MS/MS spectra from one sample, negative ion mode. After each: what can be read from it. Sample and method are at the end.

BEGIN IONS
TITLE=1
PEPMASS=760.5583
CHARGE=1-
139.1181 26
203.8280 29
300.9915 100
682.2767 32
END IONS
Tentative composition C41H78NO11-. This ion alone may not settle the call. Some main peaks are unassigned, so the spectrum may be mixed. RT 498 s. Collision energy 40.

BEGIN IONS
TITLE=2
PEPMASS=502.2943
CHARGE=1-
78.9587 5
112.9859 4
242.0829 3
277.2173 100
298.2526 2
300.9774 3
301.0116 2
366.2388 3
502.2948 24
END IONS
Composition C25H45NO7P-; not identified further. RT 504 s. Collision energy 40.

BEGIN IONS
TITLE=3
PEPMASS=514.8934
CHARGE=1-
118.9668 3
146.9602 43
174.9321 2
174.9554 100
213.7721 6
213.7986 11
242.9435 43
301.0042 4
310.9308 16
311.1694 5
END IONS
Likely inorganic or metal-containing ion. This scan alone may not settle the call. RT 504 s. Collision energy 40.

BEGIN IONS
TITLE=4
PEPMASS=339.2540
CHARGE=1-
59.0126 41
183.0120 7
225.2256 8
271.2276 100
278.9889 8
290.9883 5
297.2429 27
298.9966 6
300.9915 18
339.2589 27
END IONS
Tentative composition C20H35O4-. The spectrum may be mixed. RT 496 s. Collision energy 40.

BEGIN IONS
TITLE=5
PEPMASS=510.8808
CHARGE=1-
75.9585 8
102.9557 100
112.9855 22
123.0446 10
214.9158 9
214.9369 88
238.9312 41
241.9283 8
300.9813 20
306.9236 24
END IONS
Likely inorganic or metal-containing ion. This scan alone may not settle the call. RT 501 s. Collision energy 40.

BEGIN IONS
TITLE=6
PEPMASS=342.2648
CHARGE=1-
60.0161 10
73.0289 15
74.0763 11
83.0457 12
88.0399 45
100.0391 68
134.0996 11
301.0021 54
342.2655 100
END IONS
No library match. No confident formula. RT 497 s. Collision energy 40.

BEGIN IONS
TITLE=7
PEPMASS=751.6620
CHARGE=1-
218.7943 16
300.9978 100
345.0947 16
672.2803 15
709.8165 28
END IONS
Composition C50H87O4-; not identified further. This ion alone may not settle the call. Some main peaks are unassigned, so the spectrum may be mixed. RT 497 s. Collision energy 40.

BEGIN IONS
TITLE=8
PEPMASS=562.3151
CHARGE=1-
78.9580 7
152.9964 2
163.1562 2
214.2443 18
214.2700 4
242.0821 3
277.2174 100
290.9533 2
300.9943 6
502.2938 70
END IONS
Tentative composition C27H49NO9P-. This scan alone may not settle the call. RT 505 s. Collision energy 40.

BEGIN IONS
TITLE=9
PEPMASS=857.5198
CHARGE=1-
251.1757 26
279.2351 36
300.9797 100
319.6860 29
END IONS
Tentative composition C45H78O13P-. This scan alone may not settle the call. Some main peaks are unassigned, so the spectrum may be mixed. RT 503 s. Collision energy 40.

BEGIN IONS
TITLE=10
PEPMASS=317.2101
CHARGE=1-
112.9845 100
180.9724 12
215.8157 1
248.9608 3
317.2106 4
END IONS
Composition C18H30NaO3-; not identified further. This ion alone may not settle the call. Some main peaks are unassigned, so the spectrum may be mixed. The spectrum may be mixed. RT 498 s. Collision energy 40.

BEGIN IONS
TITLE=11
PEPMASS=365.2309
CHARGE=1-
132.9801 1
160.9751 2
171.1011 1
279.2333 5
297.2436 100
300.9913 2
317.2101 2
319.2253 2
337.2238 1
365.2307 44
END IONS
Composition C19H34NaO5-; not identified further. This ion alone may not settle the call. RT 496 s. Collision energy 40.

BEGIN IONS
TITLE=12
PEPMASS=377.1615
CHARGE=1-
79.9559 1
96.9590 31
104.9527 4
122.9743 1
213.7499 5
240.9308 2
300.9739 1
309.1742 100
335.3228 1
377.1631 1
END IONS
Composition C15H30NaO7S-; not identified further. This ion alone may not settle the call. RT 501 s. Collision energy 40.

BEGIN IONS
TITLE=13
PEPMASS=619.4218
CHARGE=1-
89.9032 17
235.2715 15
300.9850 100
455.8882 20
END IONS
Tentative composition C36H59O8-. This scan alone may not settle the call. Some main peaks are unassigned, so the spectrum may be mixed. RT 498 s. Collision energy 40.

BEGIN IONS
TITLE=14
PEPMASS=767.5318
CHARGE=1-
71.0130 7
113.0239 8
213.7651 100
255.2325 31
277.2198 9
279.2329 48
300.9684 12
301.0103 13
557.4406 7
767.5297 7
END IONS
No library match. No confident formula. RT 502 s. Collision energy 40.

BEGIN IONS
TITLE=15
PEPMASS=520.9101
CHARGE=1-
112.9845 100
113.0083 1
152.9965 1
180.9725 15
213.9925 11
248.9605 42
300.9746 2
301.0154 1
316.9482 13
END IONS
Likely inorganic or metal-containing ion. RT 506 s. Collision energy 40.

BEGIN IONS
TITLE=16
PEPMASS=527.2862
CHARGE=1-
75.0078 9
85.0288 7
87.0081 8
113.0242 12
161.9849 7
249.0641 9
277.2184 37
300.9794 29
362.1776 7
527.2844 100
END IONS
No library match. No confident formula. RT 502 s. Collision energy 40.

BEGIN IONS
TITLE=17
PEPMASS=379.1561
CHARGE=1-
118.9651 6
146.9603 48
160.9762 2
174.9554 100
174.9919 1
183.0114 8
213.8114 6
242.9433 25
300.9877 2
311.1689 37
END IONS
Composition C18H28NaO5S-; not identified further. This ion alone may not settle the call. Some main peaks are unassigned, so the spectrum may be mixed. The spectrum may be mixed. RT 504 s. Collision energy 40.

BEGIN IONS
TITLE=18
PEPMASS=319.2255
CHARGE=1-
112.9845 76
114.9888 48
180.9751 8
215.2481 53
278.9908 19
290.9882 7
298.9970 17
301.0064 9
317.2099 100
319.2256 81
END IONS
Tentative composition C20H31O3-. Some main peaks are unassigned, so the spectrum may be mixed. The spectrum may be mixed. RT 497 s. Collision energy 40.

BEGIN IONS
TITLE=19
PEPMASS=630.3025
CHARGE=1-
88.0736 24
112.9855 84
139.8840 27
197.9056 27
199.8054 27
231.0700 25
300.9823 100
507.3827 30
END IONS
Tentative composition C28H50NNaO11P-. This ion alone may not settle the call. RT 505 s. Collision energy 40.

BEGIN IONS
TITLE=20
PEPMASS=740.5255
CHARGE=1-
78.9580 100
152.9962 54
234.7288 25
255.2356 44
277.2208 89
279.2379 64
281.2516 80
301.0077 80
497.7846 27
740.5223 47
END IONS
C41H75NO8P-; most likely C41H76NO8P as [M-H]-. No structure assigned. Some main peaks are unassigned, so the spectrum may be mixed. RT 498 s. Collision energy 40.

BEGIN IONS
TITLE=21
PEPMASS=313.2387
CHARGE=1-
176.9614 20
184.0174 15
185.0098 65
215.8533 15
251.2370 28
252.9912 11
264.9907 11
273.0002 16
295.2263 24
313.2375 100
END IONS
Tentative composition C18H33O4-. The spectrum may be mixed. RT 503 s. Collision energy 40.

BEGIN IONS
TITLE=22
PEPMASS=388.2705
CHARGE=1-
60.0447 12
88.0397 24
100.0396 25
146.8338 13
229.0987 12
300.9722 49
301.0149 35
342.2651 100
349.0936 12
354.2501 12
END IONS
Tentative composition C20H38NO6-. This ion alone may not settle the call. RT 504 s. Collision energy 40.

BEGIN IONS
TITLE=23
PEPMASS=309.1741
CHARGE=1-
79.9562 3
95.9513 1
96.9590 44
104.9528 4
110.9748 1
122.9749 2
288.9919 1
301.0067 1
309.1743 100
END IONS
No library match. Tentative formulas, best first: C14H29O5S- (score 0.84, explains 77%). RT 505 s. Collision energy 40.

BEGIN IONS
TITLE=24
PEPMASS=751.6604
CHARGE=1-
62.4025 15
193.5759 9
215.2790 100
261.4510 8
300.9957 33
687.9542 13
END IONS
Composition C50H87O4-; not identified further. This ion alone may not settle the call. Some main peaks are unassigned, so the spectrum may be mixed. RT 499 s. Collision energy 40.

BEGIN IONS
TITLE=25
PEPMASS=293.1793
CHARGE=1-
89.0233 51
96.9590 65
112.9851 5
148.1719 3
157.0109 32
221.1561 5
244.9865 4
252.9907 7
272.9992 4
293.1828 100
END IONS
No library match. Tentative formulas, best first: C14H29O4S- (score 0.71, explains 56%). Top candidate: [M-H]- of C14H30O4S. The spectrum may be mixed. RT 504 s. Collision energy 40.

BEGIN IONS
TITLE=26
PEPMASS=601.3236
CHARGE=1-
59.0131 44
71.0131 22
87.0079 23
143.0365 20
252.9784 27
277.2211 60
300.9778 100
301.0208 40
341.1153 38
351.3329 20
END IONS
Tentative composition C30H49O12-. This scan alone may not settle the call. Some main peaks are unassigned, so the spectrum may be mixed. RT 497 s. Collision energy 40.

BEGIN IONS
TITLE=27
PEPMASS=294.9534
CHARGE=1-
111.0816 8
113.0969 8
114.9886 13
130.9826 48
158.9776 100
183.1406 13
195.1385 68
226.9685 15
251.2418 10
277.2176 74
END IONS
Likely inorganic or metal-containing ion. This scan alone may not settle the call. The spectrum may be mixed. RT 500 s. Collision energy 40.

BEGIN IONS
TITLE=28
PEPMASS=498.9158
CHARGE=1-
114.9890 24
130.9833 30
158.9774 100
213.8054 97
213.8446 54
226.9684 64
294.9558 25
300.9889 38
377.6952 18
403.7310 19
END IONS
Likely inorganic or metal-containing ion. The spectrum may be mixed. RT 497 s. Collision energy 40.

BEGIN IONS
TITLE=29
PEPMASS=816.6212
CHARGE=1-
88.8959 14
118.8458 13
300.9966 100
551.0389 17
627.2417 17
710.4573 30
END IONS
Tentative composition C45H86NO11-. RT 501 s. Collision energy 40.

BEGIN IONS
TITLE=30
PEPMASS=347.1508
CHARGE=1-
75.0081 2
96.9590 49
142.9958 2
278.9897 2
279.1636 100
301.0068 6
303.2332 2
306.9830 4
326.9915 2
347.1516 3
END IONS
Tentative composition C14H28NaO6S-. This ion alone may not settle the call. RT 505 s. Collision energy 40.

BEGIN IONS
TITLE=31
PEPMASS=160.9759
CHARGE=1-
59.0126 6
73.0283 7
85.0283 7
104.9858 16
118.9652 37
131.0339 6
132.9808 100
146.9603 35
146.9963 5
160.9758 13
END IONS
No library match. No confident formula. Neutral losses: CO to 132.9808, C2H2O to 118.9652. RT 503 s. Collision energy 40.

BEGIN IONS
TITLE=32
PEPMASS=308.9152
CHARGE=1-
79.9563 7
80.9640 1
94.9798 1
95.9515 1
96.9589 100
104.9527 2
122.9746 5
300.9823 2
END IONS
Likely inorganic or metal-containing ion. The spectrum may be mixed. RT 500 s. Collision energy 40.

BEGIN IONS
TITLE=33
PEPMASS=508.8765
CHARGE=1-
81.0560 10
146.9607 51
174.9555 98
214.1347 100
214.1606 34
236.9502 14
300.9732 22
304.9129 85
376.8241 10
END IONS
Likely inorganic or metal-containing ion. RT 502 s. Collision energy 40.

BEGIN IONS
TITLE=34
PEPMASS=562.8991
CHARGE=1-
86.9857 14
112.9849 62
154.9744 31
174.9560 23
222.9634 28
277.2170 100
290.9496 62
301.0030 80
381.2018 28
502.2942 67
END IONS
Likely inorganic or metal-containing ion. This scan alone may not settle the call. The spectrum may be mixed. RT 503 s. Collision energy 40.

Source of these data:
Organism or sample type: Triticum aestivum
Mass spectrometer: Thermo Q Exactive HF-X Orbitrap
Preparation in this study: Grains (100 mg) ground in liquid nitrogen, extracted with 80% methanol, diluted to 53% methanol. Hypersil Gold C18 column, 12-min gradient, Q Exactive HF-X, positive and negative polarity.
Run details: material: grain; extract: 80% methanol; strain: Zhengmai 7698; method: negative polarity, C18; sample source: wheat grains
Dataset: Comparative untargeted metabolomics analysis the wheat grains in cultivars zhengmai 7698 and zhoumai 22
